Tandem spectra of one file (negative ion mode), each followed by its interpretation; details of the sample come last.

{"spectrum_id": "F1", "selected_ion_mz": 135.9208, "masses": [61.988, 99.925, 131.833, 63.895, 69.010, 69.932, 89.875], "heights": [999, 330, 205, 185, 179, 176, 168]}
Reads as inorganic or metal-containing ion. Retention time: 5 s. Collision energy 35.

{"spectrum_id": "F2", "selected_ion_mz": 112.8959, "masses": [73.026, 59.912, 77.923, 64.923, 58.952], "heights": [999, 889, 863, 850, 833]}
Reads as inorganic or metal-containing ion. The spectrum may be mixed. Retention time: 49 s. Collision energy 35.

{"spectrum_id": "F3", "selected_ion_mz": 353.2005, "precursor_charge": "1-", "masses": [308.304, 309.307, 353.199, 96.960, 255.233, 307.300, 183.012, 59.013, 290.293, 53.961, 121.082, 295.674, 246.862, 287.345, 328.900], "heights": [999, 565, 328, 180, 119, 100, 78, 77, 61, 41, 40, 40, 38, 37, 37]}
The ion is C16H33O6S-. This ion alone may not settle the call. Much of the strong signal is not assigned to this ion. Retention time: 60 s. Collision energy 35.

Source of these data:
Species: Vibrio cholerae
Acquired on: Thermo Fusion Orbitrap
Material: bacterial cells
Strain: N16961 background
Method: hilic neg
Sample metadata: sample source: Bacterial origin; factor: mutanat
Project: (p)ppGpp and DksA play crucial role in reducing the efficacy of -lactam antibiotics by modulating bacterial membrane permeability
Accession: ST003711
